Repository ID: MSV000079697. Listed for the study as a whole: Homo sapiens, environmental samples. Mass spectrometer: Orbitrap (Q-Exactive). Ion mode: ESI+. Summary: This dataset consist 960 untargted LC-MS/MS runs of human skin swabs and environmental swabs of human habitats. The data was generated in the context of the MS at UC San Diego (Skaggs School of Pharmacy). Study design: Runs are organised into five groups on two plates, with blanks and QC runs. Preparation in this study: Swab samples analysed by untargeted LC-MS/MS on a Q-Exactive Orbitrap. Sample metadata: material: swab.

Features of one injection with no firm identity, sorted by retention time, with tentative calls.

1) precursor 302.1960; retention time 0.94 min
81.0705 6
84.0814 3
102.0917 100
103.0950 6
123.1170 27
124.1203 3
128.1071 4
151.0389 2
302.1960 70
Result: [M+H]+ of C15H27NO5; best candidate, uncertain: CC1(C)CC(OC(=O)CCC(=O)O)CC(C)(C)N1CCO. (p = 0.66).
Structure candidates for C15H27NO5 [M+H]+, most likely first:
  CC1(C)CC(OC(=O)CCC(=O)O)CC(C)(C)N1CCO (0.66)
  CC1(C)CC(O)CC(C)(C)N1CCOC(=O)CCC(=O)O (0.05)
  CCON1C(C)(C)CC(OC(=O)CCC(=O)O)CC1(C)C (0.04)
  CC(O)N1C(C)(C)CC(OC(=O)CCC(=O)O)CC1(C)C (0.03)
  other (0.22)
Peak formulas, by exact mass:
  81.0705 C6H9+
  102.0917 C5H12NO+
  123.1170 C9H15+
  302.1960 C15H28NO5+ (precursor)

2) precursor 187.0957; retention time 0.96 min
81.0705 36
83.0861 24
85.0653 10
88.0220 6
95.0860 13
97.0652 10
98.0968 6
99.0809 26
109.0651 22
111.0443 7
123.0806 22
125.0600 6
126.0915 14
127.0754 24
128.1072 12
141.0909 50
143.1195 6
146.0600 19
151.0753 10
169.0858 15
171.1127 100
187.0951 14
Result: C9H15O4+; most likely C9H14O4 as [M+H]+. No structure assigned. A better scan would help confirm this. (p = 0.80).
Peak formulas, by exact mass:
  81.0705 C6H9+
  83.0861 C6H11+
  85.0653 C5H9O+
  95.0860 C7H11+ (loss of C2H4O4)
  97.0652 C6H9O+ (loss of C3H6O3)
  99.0809 C6H11O+ (loss of C3H4O3)
  109.0651 C7H9O+ (loss of C2H6O3)
  111.0443 C6H7O2+ (loss of C3H8O2)
  123.0806 C8H11O+ (loss of CH2O2 + H2O)
  125.0600 C7H9O2+ (loss of C2H6O2)
  127.0754 C7H11O2+ (loss of C2H4O2)
  141.0909 C8H13O2+ (loss of CH2O2)
  151.0753 C9H11O2+ (loss of 2 H2O)
  169.0858 C9H13O3+ (loss of H2O)
  187.0951 C9H15O4+ (precursor)

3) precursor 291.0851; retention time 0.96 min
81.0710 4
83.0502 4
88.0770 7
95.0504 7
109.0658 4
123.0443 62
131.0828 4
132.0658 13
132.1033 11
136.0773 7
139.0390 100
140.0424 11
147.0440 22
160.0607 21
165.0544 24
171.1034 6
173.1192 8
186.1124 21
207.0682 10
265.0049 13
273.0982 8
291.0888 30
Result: Tentatively epicatechin, Oc1cc(O)c2c(c1)OC(c1ccc(O)c(O)c1)C(O)C2 or a related isomer (C15H14O6, [M+H]+). (p = 0.70).
Structure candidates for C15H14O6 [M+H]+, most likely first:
  epicatechin, Oc1cc(O)c2c(c1)OC(c1ccc(O)c(O)c1)C(O)C2 (0.48)
  Oc1cc(O)c(CC2OC2c2ccc(O)c(O)c2)c(O)c1 (0.03)
  other (0.49)
Peak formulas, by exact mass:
  95.0504 C6H7O+
  123.0443 C7H7O2+
  139.0390 C7H7O3+
  147.0440 C9H7O2+
  165.0544 C9H9O3+
  291.0888 C15H15O6+ (precursor)

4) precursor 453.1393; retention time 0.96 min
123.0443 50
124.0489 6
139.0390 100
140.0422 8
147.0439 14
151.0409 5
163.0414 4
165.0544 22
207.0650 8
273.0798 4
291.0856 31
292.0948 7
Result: Tentatively Catechin 7-O-glucopyranoside, OCC1OC(Oc2cc(O)c3c(c2)OC(c2ccc(O)c(O)c2)C(O)C3)C(O)C(O)C1O or a related isomer (C21H24O11, [M+H]+). (p = 0.50).
Structure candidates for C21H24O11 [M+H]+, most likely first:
  Catechin 7-O-glucopyranoside, OCC1OC(Oc2cc(O)c3c(c2)OC(c2ccc(O)c(O)c2)C(O)C3)C(O)C(O)C1O (0.50)
  Catechin-5-O-glucoside, OCC1OC(Oc2cc(O)cc3c2CC(O)C(c2ccc(O)c(O)c2)O3)C(O)C(O)C1O (0.17)
  Catechin 4'-O-glucopyranoside, OCC1OC(Oc2ccc(C3Oc4cc(O)cc(O)c4CC3O)cc2O)C(O)C(O)C1O (0.07)
  Catechin 3'-glucoside, OCC1OC(Oc2cc(C3Oc4cc(O)cc(O)c4CC3O)ccc2O)C(O)C(O)C1O (0.05)
  other (0.21)
Peak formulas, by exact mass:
  123.0443 C7H7O2+
  139.0390 C7H7O3+
  147.0439 C9H7O2+
  165.0544 C9H9O3+
  207.0650 C11H11O4+
  291.0856 C15H15O6+

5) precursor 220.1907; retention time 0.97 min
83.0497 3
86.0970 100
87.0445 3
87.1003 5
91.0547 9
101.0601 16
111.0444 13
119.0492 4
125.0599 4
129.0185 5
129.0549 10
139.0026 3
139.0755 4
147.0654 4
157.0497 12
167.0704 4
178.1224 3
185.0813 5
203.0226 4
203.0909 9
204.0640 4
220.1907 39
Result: Ion formula C11H26NO3+; adduct and structure open. A better scan would help confirm this. (p = 0.93).
Peak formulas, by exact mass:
  86.0970 C5H12N+
  91.0547 C7H7+
  101.0601 C5H9O2+
  220.1907 C11H26NO3+ (precursor)

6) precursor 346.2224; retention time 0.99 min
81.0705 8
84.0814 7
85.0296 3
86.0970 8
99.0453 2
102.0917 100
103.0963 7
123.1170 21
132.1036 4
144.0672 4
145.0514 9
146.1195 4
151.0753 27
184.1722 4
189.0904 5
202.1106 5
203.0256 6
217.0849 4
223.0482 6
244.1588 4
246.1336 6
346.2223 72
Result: C17H32NO6+; most likely C17H31NO6 as [M+H]+. No structure assigned. A better scan would help confirm this. (p = 0.91).
Structure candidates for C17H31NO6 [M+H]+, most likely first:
  CC1(C)CC(O)CC(C)(C)N1CCOC(=O)CCC(=O)OCCO (in silico) (0.15)
  COC(=O)CC(OCCN1C(C)(C)CC(O)CC1(C)C)C(=O)OC (0.04)
  other (0.81)
Peak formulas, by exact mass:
  81.0705 C6H9+
  84.0814 C5H10N+
  86.0970 C5H12N+
  102.0917 C5H12NO+
  123.1170 C9H15+
  151.0753 C9H11O2+
  246.1336 C11H20NO5+
  346.2223 C17H32NO6+ (precursor)

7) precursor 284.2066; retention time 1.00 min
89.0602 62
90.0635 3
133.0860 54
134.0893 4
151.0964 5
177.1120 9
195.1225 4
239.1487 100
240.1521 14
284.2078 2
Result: [M+NH4]+ of C12H26O6; best candidate, uncertain: 3,6,9,12,15-Pentaoxaheptadecan-1-ol, CCOCCOCCOCCOCCOCCO. Class: Organooxygen compounds. (p = 0.55).
Structure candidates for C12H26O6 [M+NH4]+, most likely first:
  3,6,9,12,15-Pentaoxaheptadecan-1-ol, CCOCCOCCOCCOCCOCCO (0.55)
  other (0.45)
Peak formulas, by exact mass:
  89.0602 C4H9O2+
  151.0964 C6H15O4+
  195.1225 C8H19O5+ (loss of C4H11NO)
  239.1487 C10H23O6+ (loss of C2H7N)
  284.2078 C12H30NO6+ (precursor)

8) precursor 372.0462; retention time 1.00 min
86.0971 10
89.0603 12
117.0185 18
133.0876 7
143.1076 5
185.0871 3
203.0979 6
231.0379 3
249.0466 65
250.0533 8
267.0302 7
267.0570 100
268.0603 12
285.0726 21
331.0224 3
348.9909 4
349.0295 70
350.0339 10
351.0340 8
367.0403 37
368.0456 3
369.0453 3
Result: By mass alone: 143.1076 C8H15O2+, 89.0603 C4H9O2+, 86.0971 C5H12N+.

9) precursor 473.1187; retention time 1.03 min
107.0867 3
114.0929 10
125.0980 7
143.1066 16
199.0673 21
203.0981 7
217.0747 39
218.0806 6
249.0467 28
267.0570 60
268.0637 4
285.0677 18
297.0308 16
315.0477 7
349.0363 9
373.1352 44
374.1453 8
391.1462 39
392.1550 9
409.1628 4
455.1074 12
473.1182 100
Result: Formula candidates: C14H27N4O10P2+, score 0.35.

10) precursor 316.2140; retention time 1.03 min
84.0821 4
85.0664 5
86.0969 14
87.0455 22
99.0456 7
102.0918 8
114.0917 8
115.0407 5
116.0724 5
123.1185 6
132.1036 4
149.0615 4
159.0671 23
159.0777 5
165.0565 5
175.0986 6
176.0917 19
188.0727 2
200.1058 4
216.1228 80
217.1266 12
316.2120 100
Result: By mass alone: 114.0917 C6H12NO+, 102.0918 C5H12NO+, 86.0969 C5H12N+. Often a marker: 86.0969 (leucine or isoleucine immonium); isomers are possible.

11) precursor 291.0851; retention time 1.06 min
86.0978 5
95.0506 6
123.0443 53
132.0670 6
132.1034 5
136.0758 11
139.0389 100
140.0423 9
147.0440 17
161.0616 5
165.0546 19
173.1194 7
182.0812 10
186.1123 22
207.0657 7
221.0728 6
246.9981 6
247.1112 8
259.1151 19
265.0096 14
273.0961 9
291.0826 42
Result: [M+H]+ of C15H14O6; best candidate, uncertain: epicatechin, Oc1cc(O)c2c(c1)OC(c1ccc(O)c(O)c1)C(O)C2. A better scan would help confirm this. (p = 0.56).
Structure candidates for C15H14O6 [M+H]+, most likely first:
  epicatechin, Oc1cc(O)c2c(c1)OC(c1ccc(O)c(O)c1)C(O)C2 (0.56)
  Oc1cc(O)c(CC2OC2c2ccc(O)c(O)c2)c(O)c1 (0.03)
  2-(2,3-dihydroxyphenyl)-3,4-dihydro-2H-chromene-3,5,7-triol, Oc1cc(O)c2c(c1)OC(c1cccc(O)c1O)C(O)C2 (0.03)
  other (0.38)
Peak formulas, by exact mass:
  123.0443 C7H7O2+
  139.0389 C7H7O3+
  147.0440 C9H7O2+
  165.0546 C9H9O3+
  207.0657 C11H11O4+ (loss of C4H4O2)

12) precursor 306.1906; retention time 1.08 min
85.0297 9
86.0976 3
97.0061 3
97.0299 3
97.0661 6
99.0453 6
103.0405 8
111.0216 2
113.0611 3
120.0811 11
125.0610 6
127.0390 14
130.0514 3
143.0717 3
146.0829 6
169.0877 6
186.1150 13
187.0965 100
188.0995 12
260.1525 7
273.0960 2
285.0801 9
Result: Ion formula probably C14H28NO6+. The call may need more than this one scan. (p = 0.65).
Peak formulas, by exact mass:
  99.0453 C5H7O2+
  125.0610 C7H9O2+
  127.0390 C6H7O3+
  187.0965 C9H15O4+

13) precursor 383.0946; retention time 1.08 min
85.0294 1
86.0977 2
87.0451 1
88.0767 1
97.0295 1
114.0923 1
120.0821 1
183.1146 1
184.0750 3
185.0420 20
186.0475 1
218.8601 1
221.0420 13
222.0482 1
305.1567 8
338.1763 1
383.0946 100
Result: Likely Benzoic acid + 1O, 2MeO, O-Hex, COc1cc(C(=O)OC2OC(CO)C(O)C(O)C2O)cc(OC)c1O or a close isomer (C15H20O10, [M+Na]+). Class: Tannins. (p = 0.78).
Structure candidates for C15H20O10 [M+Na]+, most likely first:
  Benzoic acid + 1O, 2MeO, O-Hex, COc1cc(C(=O)OC2OC(CO)C(O)C(O)C2O)cc(OC)c1O (0.13)
  Glucosyringic acid, COc1cc(C(=O)O)cc(OC)c1OC1OC(CO)C(O)C(O)C1O (0.04)
  other (0.83)
Peak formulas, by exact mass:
  85.0294 C4H5O2+
  185.0420 C6H10NaO5+
  221.0420 C9H10NaO5+
  383.0946 C15H20NaO10+ (precursor)

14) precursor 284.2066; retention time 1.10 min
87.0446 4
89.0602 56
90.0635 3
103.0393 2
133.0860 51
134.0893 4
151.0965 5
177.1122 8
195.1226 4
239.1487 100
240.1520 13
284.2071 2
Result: [M+NH4]+ of C12H26O6; best candidate, uncertain: 3,6,9,12,15-Pentaoxaheptadecan-1-ol, CCOCCOCCOCCOCCOCCO. Class: Organooxygen compounds. (p = 0.55).
Structure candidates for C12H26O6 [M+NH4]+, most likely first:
  3,6,9,12,15-Pentaoxaheptadecan-1-ol, CCOCCOCCOCCOCCOCCO (0.55)
  other (0.45)
Peak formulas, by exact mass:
  89.0602 C4H9O2+
  151.0965 C6H15O4+
  239.1487 C10H23O6+ (loss of C2H7N)
  284.2071 C12H30NO6+ (precursor)

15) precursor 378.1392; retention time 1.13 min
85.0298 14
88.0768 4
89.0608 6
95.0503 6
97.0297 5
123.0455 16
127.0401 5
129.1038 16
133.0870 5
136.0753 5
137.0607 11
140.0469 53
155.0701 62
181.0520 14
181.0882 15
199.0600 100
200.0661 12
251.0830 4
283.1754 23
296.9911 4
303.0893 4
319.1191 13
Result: Likely Glucosyringic acid, COc1cc(C(=O)O)cc(OC)c1OC1OC(CO)C(O)C(O)C1O or a close isomer (C15H20O10, [M+NH4]+). Class: Tannins. (p = 0.89).
Structure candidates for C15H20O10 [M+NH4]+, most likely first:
  Glucosyringic acid, COc1cc(C(=O)O)cc(OC)c1OC1OC(CO)C(O)C(O)C1O (0.38)
  Benzoic acid + 1O, 2MeO, O-Hex, COc1cc(C(=O)OC2OC(CO)C(O)C(O)C2O)cc(OC)c1O (0.12)
  other (0.50)
Peak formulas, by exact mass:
  89.0608 C4H9O2+
  95.0503 C6H7O+
  127.0401 C6H7O3+
  137.0607 C8H9O2+
  140.0469 C7H8O3+•
  155.0701 C8H11O3+
  181.0520 C12H7NO+•
  181.0882 C13H11N+•
  199.0600 C9H11O5+
